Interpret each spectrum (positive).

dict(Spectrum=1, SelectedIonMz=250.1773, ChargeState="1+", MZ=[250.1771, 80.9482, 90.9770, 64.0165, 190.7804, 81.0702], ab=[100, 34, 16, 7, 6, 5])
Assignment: Composition C13H25NNaO2+; not identified further. Another ion of the same compound would help confirm this. Retention 277 s.

dict(Spectrum=2, SelectedIonMz=254.2474, ChargeState="1+", MZ=[254.2473, 212.2369, 69.0705, 83.0860, 60.0451, 97.1014, 57.0706, 55.0549, 128.9535, 80.9484, 111.1168, 232.9281, 125.1324, 81.0703, 78.9169, 95.0858, 239.1475, 59.9864, 135.9800, 85.1016, 85.0652, 58.9583], ab=[100, 37, 36, 29, 24, 22, 17, 13, 10, 8, 7, 7, 6, 6, 5, 5, 5, 5, 4, 4, 4, 3], assignment=["C16H32NO+ (precursor)", "C14H30N+", "C5H9+", "C6H11+", "C2H6NO+", "C7H13+", "C4H9+", "C4H7+", "", "", "C8H15+", "", "C9H17+", "C6H9+", "", "C7H11+", "", "", "", "C6H13+", "C5H9O+", ""])
Assignment: C16H32NO+; most likely C16H31NO as [M+H]+. No structure assigned. (p = 0.78). Retention 267 s.

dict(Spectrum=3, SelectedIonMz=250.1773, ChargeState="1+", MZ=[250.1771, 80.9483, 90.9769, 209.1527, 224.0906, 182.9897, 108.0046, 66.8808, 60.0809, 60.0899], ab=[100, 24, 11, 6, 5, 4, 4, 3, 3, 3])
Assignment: Composition C13H25NNaO2+; not identified further. Another ion of the same compound would help confirm this. Retention 266 s.

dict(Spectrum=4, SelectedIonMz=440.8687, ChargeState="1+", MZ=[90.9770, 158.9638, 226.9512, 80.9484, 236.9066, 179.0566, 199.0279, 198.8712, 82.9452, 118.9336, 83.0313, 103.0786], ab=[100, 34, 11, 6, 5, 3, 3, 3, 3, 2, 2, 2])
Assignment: Reads as inorganic or metal-containing ion. (p = 0.80). Retention 275 s.

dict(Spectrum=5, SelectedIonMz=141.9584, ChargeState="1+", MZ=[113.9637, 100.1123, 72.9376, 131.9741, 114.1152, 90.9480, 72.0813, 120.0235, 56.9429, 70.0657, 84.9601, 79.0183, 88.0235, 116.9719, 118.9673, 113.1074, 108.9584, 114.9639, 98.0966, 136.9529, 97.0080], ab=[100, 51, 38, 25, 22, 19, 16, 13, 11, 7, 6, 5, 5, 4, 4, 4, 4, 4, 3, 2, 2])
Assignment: Reads as inorganic or metal-containing ion. (p = 0.80). Retention 271 s.

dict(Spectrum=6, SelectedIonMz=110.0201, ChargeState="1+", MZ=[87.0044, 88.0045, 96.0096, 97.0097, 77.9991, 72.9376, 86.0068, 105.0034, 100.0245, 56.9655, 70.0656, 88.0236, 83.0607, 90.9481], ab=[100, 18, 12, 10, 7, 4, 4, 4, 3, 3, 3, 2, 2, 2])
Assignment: Likely magnesium adduct ion: MgC2H4N3O+. A better scan would help confirm this. (p = 0.89). Retention 268 s.

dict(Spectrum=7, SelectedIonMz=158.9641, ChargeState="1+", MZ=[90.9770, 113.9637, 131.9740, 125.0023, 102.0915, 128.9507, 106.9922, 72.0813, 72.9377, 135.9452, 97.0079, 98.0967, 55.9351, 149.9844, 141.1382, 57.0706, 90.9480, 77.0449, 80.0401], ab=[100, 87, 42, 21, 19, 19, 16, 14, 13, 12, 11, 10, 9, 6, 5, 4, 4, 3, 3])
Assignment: Reads as inorganic or metal-containing ion. (p = 0.80). Retention 268 s.

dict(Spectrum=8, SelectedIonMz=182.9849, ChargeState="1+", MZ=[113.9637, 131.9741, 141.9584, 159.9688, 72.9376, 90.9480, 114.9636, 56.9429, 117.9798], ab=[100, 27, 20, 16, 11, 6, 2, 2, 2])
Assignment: Reads as inorganic or metal-containing ion. (p = 0.80). Retention 276 s.

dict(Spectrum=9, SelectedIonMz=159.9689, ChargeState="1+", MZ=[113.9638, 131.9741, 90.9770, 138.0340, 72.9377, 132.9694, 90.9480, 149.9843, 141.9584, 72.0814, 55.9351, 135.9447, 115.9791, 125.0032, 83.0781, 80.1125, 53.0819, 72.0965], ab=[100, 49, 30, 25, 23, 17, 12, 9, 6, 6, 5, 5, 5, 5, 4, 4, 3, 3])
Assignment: Reads as inorganic or metal-containing ion. (p = 0.80). Retention 279 s.

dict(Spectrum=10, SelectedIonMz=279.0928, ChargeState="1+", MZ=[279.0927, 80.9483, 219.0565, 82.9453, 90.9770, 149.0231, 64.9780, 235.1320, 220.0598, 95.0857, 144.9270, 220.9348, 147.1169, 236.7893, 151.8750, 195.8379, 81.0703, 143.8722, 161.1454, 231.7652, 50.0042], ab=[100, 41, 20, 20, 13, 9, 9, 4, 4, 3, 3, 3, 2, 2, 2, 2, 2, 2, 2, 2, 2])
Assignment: Composition C18H16OP+; not identified further. A better scan would help confirm this. Retention 278 s.

dict(Spectrum=11, SelectedIonMz=268.2630, ChargeState="1+", MZ=[268.2627, 226.2526, 83.0859, 69.0704, 60.0451, 111.1170, 80.9483, 90.9770, 97.1013, 57.0706, 55.0549, 71.0860, 109.1012, 227.2557, 95.0856, 81.0703, 85.1016, 251.2005, 82.9453, 252.2035, 123.1170, 67.0549, 198.8505, 211.0636, 179.0548, 56.0497, 60.0625], ab=[100, 47, 44, 40, 26, 25, 22, 22, 22, 19, 15, 14, 12, 12, 11, 11, 10, 9, 8, 6, 6, 6, 5, 5, 4, 4, 4], assignment=["C17H34NO+ (precursor)", "C15H32N+", "C6H11+", "C5H9+", "C2H6NO+", "C8H15+", "", "", "C7H13+", "C4H9+", "C4H7+", "C5H11+", "C8H13+", "", "C7H11+", "C6H9+", "C6H13+", "", "", "", "C9H15+", "C5H7+", "", "", "", "C3H6N+", ""])
Assignment: C17H34NO+; most likely C17H33NO as [M+H]+. No structure assigned. (p = 0.74). Retention 281 s.
Possible structures for C17H33NO [M+H]+ (probability): N-[(E)-pentadec-2-enyl]acetamide, CCCCCCCCCCCCC=CCNC(C)=O 0.26; other 0.74

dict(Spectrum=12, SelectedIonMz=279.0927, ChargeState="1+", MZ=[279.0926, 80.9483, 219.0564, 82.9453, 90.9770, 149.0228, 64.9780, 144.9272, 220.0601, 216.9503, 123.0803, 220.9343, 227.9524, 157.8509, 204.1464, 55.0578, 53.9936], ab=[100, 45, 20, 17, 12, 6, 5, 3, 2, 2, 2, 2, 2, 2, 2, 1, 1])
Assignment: Composition C18H16OP+; not identified further. A better scan would help confirm this. Retention 267 s.

dict(Spectrum=13, SelectedIonMz=235.1323, ChargeState="1+", MZ=[161.0957, 133.0646, 135.0804, 90.9771, 165.0904, 172.9772, 235.1317, 162.0991, 107.0494, 98.9193, 85.0652, 191.1062, 149.0594, 175.1115, 80.9483, 71.0497, 113.0597, 95.0858, 136.0836, 218.1677, 126.0210, 76.0817, 119.9516, 111.0396, 91.0628, 71.0683, 65.9386], ab=[100, 42, 38, 34, 31, 29, 20, 20, 20, 18, 16, 15, 14, 12, 11, 11, 9, 9, 9, 7, 7, 7, 7, 7, 6, 5, 5], assignment=["C11H13O+", "C9H9O+", "C9H11O+", "", "C10H13O2+", "", "C14H19O3+ (precursor)", "", "C7H7O+", "", "C5H9O+", "C12H15O2+", "C9H9O2+", "C12H15O+", "", "C4H7O+", "C6H9O2+", "C7H11+", "", "", "", "", "", "", "", "", ""])
Assignment: C14H19O3+; most likely C14H18O3 as [M+H]+. No structure assigned. (p = 0.72). Retention 266 s.

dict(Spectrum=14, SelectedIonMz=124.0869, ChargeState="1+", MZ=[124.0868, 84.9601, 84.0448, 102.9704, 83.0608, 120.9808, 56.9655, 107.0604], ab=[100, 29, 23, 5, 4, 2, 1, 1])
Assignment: Tentative composition C6H10N3+. This spectrum alone may not be enough to confirm it. Retention 273 s.

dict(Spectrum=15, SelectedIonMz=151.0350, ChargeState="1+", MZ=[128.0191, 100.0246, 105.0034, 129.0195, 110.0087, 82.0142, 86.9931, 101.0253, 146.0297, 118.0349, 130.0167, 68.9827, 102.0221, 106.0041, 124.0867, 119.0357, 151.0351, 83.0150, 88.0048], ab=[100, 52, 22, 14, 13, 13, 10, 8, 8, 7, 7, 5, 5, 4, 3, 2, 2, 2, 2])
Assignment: Likely magnesium adduct ion: MgC5H7N2O2+. (p = 0.79). Retention 273 s.

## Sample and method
Organism or sample type: Homo sapiens
MS platform: Q Exactive
Study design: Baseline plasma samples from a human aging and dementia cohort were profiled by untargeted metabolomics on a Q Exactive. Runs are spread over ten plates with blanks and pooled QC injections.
Material: blood plasma
Title: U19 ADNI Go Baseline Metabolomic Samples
Tags: plasma
MassIVE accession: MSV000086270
